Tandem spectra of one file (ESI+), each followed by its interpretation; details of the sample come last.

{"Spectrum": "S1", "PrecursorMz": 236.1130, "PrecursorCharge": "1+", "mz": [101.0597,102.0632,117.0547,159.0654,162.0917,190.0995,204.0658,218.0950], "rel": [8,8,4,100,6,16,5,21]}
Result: [M+NH4]+ of C9H14O6, probably triacetin, CC(=O)OCC(COC(C)=O)OC(C)=O. Confidence 0.71. RT = 5.3 min.
Assigned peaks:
101.0597 C5H9O2+
159.0654 C7H11O4+
Structure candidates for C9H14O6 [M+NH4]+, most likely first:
triacetin, CC(=O)OCC(COC(C)=O)OC(C)=O 71%
1,1-diacetyloxypropan-2-yl acetate, CC(=O)OC(C)C(OC(C)=O)OC(C)=O 10%
something else 19%

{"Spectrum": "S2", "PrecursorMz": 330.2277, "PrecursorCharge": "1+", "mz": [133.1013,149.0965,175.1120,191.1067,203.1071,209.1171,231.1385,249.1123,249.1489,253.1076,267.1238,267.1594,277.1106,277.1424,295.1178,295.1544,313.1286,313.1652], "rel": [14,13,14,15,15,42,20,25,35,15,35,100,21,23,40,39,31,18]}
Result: [M+NH4]+ of C17H28O5; a weak lead is Arteether, CCOC1OC2OC3(C)CCC4C(C)CCC(C1C)C24OO3 or something close to it. Some main peaks are unassigned, so the spectrum may be mixed. RT = 5.4 min

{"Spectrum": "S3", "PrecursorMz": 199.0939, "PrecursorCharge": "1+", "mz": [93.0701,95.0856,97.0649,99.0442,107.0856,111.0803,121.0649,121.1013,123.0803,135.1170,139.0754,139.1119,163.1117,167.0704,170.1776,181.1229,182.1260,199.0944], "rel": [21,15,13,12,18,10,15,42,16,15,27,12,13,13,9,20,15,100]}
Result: Best ion formula, uncertain: C8H16NaO4+. RT = 5.4 min

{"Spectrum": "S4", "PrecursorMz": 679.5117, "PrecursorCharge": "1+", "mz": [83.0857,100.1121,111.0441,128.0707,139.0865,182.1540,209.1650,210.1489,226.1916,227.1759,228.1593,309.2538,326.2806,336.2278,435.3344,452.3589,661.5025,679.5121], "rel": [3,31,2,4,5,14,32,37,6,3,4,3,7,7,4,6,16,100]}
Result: [M+H]+ of C36H66N6O6; a weak lead is O=C1CCCCC(=O)NCCCCCCNC(=O)CCCCC(=O)NCCCCCCNC(=O)CCCCC(=O)NCCCCCCN1 or something close to it. Likely class: Lactams. Confidence 0.51. RT = 5.5 min.
Assigned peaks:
83.0857 C6H11+
100.1121 C6H14N+
111.0441 C6H7O2+
128.0707 C6H10NO2+
139.0865 C7H11N2O+
182.1540 C11H20NO+
209.1650 C12H21N2O+
210.1489 C12H20NO2+
226.1916 C12H24N3O+
227.1759 C12H23N2O2+
228.1593 C12H22NO3+
309.2538 C18H33N2O2+
326.2806 C18H36N3O2+
336.2278 C18H30N3O3+
435.3344 C24H43N4O3+
452.3589 C24H46N5O3+
661.5025 C36H65N6O5+
679.5121 C36H67N6O6+ precursor
Structure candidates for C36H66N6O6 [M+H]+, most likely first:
O=C1CCCCC(=O)NCCCCCCNC(=O)CCCCC(=O)NCCCCCCNC(=O)CCCCC(=O)NCCCCCCN1 35%
something else 65%

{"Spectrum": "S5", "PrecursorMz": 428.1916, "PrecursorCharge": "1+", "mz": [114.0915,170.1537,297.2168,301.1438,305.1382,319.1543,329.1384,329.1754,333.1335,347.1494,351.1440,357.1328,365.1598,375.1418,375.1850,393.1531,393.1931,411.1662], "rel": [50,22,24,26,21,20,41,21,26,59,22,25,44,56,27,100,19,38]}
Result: Ion formula C20H30NO9+; adduct and structure open. Confidence 1.00. RT = 5.5 min.
Assigned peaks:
170.1537 C10H20NO+
301.1438 C18H21O4+
305.1382 C17H21O5+
319.1543 C18H23O5+
329.1384 C19H21O5+
333.1335 C18H21O6+
347.1494 C19H23O6+
351.1440 C18H23O7+
357.1328 C20H21O6+
365.1598 C19H25O7+
411.1662 C20H27O9+

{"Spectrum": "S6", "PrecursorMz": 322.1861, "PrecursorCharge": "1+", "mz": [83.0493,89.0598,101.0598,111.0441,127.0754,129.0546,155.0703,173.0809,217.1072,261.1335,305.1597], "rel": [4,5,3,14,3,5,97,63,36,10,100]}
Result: [M+NH4]+ of C14H24O7; best candidate, uncertain: 1,4,7,10,13-pentaoxacyclononadecane-14,19-dione, O=C1CCCCC(=O)OCCOCCOCCOCCO1. Confidence 0.53. RT = 5.6 min.
Assigned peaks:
83.0493 C5H7O+
89.0598 C4H9O2+
111.0441 C6H7O2+
129.0546 C6H9O3+
155.0703 C8H11O3+
173.0809 C8H13O4+
217.1072 C10H17O5+
261.1335 C12H21O6+
305.1597 C14H25O7+
Structure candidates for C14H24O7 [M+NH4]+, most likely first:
1,4,7,10,13-pentaoxacyclononadecane-14,19-dione, O=C1CCCCC(=O)OCCOCCOCCOCCO1 53%
something else 47%

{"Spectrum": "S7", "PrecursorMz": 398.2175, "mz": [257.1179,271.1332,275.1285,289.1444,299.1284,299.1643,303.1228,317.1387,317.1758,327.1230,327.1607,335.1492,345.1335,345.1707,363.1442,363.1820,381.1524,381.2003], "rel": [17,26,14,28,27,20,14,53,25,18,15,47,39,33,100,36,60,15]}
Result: Likely formula C20H28O7 ([M+NH4]+, ion C20H32NO7+). Confidence 0.95. RT = 5.6 min.
Assigned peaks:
271.1332 C17H19O3+
289.1444 C17H21O4+
299.1284 C18H19O4+
299.1643 C19H23O3+
303.1228 C17H19O5+
317.1387 C18H21O5+
317.1758 C19H25O4+
327.1607 C20H23O4+
335.1492 C18H23O6+
345.1707 C20H25O5+
363.1820 C20H27O6+

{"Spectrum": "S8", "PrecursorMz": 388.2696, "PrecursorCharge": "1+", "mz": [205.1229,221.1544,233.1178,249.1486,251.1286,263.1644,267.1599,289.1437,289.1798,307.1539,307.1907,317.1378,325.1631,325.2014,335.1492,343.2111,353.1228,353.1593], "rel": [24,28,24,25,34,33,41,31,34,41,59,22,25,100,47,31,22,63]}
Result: Best ion formula, uncertain: C20H38NO6+. Some main peaks are unassigned, so the spectrum may be mixed. RT = 5.6 min

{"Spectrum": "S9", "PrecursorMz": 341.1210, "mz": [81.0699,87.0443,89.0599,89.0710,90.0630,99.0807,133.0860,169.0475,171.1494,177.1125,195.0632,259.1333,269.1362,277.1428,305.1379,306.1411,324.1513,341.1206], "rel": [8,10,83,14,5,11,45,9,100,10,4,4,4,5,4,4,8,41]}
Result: Likely formula C14H22O8 ([M+Na]+, ion C14H22NaO8+). This scan alone may not settle the call. Confidence 0.93. RT = 5.6 min.
Assigned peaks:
81.0699 C6H9+
87.0443 C4H7O2+
89.0599 C4H9O2+
99.0807 C6H11O+
133.0860 C6H13O3+
169.0475 C6H10NaO4+
177.1125 C8H17O4+
269.1362 C12H22NaO5+
341.1206 C14H22NaO8+ precursor
Structure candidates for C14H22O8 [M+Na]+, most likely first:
6-[2-(5-carboxypentanoyloxy)ethoxy]-6-oxohexanoic acid, O=C(O)CCCCC(=O)OCCOC(=O)CCCCC(=O)O 35%
something else 65%

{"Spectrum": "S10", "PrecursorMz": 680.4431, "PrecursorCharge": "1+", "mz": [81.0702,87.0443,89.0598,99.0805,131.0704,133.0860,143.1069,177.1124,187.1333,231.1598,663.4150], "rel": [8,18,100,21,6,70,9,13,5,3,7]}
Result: [M+NH4]+ of C30H62O15; a weak lead is OCCOCCOCCOCCOCCOCCOCCCCOCCOCCOCCOCCOCCOCCOCCO or something close to it. Likely class: Organooxygen compounds. Confidence 0.52. RT = 5.7 min.
Assigned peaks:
81.0702 C6H9+
87.0443 C4H7O2+
89.0598 C4H9O2+
99.0805 C6H11O+
131.0704 C6H11O3+
133.0860 C6H13O3+
143.1069 C8H15O2+
177.1124 C8H17O4+
187.1333 C10H19O3+
663.4150 C30H63O15+
Structure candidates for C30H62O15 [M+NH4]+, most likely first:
CCOCCOCCOCCOCCOCCOCCOCCOCCOCCOCCOCCOCCOCCOCCO 30%
OCCOCCOCCOCCOCCOCCOCCCCOCCOCCOCCOCCOCCOCCOCCO 17%
something else 53%

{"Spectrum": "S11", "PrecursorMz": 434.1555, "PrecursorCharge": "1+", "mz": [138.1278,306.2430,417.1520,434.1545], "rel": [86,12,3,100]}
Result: Candidate ion formulas, none certain: C20H24N3O8+ (score 0.32, explains 76%). Small ions: 138.1278 C9H16N+. RT = 5.7 min

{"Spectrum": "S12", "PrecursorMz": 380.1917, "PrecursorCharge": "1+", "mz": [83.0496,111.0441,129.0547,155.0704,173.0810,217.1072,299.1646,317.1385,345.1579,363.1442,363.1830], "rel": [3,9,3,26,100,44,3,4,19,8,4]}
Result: [M+NH4]+ of C16H26O9, probably O=C(O)CCCCC(=O)OCCOCCOC(=O)CCCCC(=O)O. Likely class: Carboxylic acids and derivatives. Confidence 0.78. RT = 5.8 min.
Assigned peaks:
111.0441 C6H7O2+
155.0704 C8H11O3+
173.0810 C8H13O4+ from *CCOC(=O)CCCCC(=O)O
217.1072 C10H17O5+ from *CCOCCOC(=O)CCCCC(=O)O
Structure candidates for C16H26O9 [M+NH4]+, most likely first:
O=C(O)CCCCC(=O)OCCOCCOC(=O)CCCCC(=O)O 78%
something else 22%

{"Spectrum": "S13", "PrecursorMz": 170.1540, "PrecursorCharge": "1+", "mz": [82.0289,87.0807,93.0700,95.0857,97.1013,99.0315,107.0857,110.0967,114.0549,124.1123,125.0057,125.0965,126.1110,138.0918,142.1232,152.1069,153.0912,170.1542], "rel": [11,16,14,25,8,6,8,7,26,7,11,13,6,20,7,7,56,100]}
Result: Best ion formula, uncertain: C10H20NO+. May be an in-source fragment. RT = 5.8 min

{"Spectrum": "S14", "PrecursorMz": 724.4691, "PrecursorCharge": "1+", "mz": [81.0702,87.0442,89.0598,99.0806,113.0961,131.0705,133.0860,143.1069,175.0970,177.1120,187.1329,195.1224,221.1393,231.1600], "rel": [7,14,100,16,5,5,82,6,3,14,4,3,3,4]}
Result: Best ion formula, uncertain: C32H70NO16+. Confidence 0.59. RT = 5.8 min.
Assigned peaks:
81.0702 C6H9+
87.0442 C4H7O2+
89.0598 C4H9O2+
99.0806 C6H11O+
113.0961 C7H13O+
131.0705 C6H11O3+
133.0860 C6H13O3+
143.1069 C8H15O2+
177.1120 C8H17O4+
187.1329 C10H19O3+
231.1600 C12H23O4+
Structure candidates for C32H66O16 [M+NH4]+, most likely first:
OCCOCCOCCOCCOCCOCCOCCOCCCCOCCOCCOCCOCCOCCOCCOCCO (in silico) 11%
CCOCCOCCOCCOCCOCCOCCOCCOCCOCCOCCOCCOCCOCCOCCOCCO 4%
something else 85%

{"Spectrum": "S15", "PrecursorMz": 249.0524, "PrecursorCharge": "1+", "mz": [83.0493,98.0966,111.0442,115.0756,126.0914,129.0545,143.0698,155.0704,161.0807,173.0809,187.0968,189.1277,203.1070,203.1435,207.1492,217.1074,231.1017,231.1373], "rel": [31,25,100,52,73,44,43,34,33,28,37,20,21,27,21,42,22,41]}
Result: Best ion formula, uncertain: C11H14KO4+. Another ion of the same compound would help confirm this. Confidence 0.56. RT = 5.9 min.
Assigned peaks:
83.0493 C5H7O+
111.0442 C6H7O2+
115.0756 C6H11O2+
129.0545 C6H9O3+
143.0698 C7H11O3+
155.0704 C8H11O3+
161.0807 C7H13O4+
173.0809 C8H13O4+

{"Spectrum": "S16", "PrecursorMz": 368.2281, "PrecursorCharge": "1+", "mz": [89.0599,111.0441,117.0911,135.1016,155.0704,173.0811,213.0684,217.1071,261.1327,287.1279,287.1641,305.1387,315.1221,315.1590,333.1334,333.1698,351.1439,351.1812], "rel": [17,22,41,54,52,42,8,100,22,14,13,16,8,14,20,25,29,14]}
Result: Ion formula C16H34NO8+; adduct and structure open. Some main peaks are unassigned, so the spectrum may be mixed. RT = 5.9 min

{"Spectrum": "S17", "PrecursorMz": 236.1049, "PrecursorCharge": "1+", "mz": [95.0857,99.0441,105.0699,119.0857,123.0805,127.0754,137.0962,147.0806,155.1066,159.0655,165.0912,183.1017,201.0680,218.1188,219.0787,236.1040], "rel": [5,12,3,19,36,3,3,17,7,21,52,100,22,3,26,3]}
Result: Ion formula C10H19ClNO3+; adduct and structure open. Confidence 0.97. RT = 5.9 min.
Assigned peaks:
95.0857 C7H11+
99.0441 C5H7O2+
119.0857 C9H11+
123.0805 C8H11O+
155.1066 C9H15O2+
201.0680 C10H14ClO2+
219.0787 C10H16ClO3+
236.1040 C10H19ClNO3+ precursor

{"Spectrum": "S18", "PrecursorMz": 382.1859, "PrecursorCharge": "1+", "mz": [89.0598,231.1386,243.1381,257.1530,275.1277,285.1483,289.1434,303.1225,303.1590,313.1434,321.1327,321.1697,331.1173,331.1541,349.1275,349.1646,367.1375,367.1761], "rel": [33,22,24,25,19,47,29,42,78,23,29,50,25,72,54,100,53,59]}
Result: Best ion formula, uncertain: C19H28NO7+. Confidence 0.69. RT = 5.9 min.
Assigned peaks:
89.0598 C4H9O2+
231.1386 C15H19O2+
243.1381 C16H19O2+
257.1530 C17H21O2+
275.1277 C16H19O4+
285.1483 C18H21O3+
289.1434 C17H21O4+
303.1225 C17H19O5+
303.1590 C18H23O4+
321.1327 C17H21O6+
321.1697 C18H25O5+

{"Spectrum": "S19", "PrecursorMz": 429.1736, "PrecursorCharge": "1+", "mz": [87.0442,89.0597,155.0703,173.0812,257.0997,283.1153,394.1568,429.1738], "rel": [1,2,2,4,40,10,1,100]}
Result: [M+Na]+ of C18H30O10; a weak lead is O=C(O)CCCCC(=O)OCCOCCOCCOC(=O)CCCCC(=O)O or something close to it. Likely class: Carboxylic acids and derivatives. Confidence 0.50. RT = 6.0 min.
Assigned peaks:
155.0703 C8H11O3+
173.0812 C8H13O4+
257.0997 C10H18NaO6+
283.1153 C12H20NaO6+
429.1738 C18H30NaO10+ precursor
Structure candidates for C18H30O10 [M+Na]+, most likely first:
O=C(O)CCCCC(=O)OCCOCCOCCOC(=O)CCCCC(=O)O 38%
something else 62%

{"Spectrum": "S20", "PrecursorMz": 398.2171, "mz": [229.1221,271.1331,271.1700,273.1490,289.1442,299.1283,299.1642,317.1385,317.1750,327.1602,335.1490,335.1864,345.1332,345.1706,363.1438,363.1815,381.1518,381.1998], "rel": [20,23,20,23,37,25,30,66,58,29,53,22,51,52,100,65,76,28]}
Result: Likely formula C20H28O7 ([M+NH4]+, ion C20H32NO7+). Confidence 0.97. RT = 6.0 min.
Assigned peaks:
271.1331 C17H19O3+
271.1700 C18H23O2+
273.1490 C17H21O3+
289.1442 C17H21O4+
299.1283 C18H19O4+
299.1642 C19H23O3+
317.1385 C18H21O5+
317.1750 C19H25O4+
327.1602 C20H23O4+
335.1490 C18H23O6+
335.1864 C19H27O5+
345.1706 C20H25O5+
363.1815 C20H27O6+

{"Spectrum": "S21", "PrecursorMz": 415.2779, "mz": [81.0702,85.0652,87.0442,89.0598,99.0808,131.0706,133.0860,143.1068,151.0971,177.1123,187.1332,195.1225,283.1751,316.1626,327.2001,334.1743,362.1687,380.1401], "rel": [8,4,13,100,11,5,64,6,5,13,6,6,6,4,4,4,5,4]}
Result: Small ions: 143.1068 C8H15O2+, 133.0860 C6H13O3+, 99.0808 C6H11O+, 89.0598 C4H9O2+, 87.0442 C4H7O2+, 81.0702 C6H9+. Often a marker: 133.0860 (polyethylene glycol unit), 89.0598 (polyethylene glycol unit); isomers are possible. RT = 6.1 min

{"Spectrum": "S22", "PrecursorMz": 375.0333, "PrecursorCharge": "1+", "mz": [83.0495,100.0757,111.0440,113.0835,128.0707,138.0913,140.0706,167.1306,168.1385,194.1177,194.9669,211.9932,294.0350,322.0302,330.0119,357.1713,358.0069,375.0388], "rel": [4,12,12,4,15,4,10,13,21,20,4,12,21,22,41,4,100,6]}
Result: Candidate ion formulas, none certain: C15H17Cl2N2O3S+ (score 0.49, explains 88%); C11H12N4O9P+ (score 0.48, explains 74%). Neutral losses: NH3 to 358.0069, CH3NO to 330.0119. Small ions: 168.1385 C10H18NO+, 140.0706 C7H10NO2+, 128.0707 C6H10NO2+, 111.0440 C6H7O2+, 100.0757 C5H10NO+. RT = 6.1 min

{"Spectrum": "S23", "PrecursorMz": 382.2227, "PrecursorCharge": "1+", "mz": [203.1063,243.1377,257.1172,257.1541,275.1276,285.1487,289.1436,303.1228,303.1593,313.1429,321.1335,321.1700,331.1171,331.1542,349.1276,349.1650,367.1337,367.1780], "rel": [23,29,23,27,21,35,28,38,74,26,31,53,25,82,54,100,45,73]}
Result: Likely formula C20H28O6 ([M+NH4]+, ion C20H32NO6+). Some main peaks are unassigned, so the spectrum may be mixed. RT = 6.1 min

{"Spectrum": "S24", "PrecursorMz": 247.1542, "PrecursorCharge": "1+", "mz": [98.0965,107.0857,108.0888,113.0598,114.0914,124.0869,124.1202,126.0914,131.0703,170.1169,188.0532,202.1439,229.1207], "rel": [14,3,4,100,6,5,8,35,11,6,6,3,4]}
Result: Likely formula C12H22O5 ([M+H]+, ion C12H23O5+). This scan alone may not settle the call. Confidence 0.84. RT = 6.1 min.
Assigned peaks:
113.0598 C6H9O2+
131.0703 C6H11O3+

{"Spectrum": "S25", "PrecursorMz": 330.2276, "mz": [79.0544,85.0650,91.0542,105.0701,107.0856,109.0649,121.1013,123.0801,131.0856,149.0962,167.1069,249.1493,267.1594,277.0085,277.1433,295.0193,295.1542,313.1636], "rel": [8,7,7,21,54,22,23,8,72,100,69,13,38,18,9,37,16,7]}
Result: Likely formula C17H28O5 ([M+NH4]+, ion C17H32NO5+). Confidence 0.78. RT = 6.1 min.
Assigned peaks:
79.0544 C6H7+
85.0650 C5H9O+
91.0542 C7H7+
105.0701 C8H9+
107.0856 C8H11+
109.0649 C7H9O+
121.1013 C9H13+
123.0801 C8H11O+
131.0856 C10H11+
149.0962 C10H13O+
167.1069 C10H15O2+
249.1493 C15H21O3+
267.1594 C15H23O4+

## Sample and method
Source given for the study: environmental samples
Acquired on: Q Exactive
Sample: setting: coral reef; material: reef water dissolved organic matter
Study: Moorea2021 Diel PearlJam Recharge
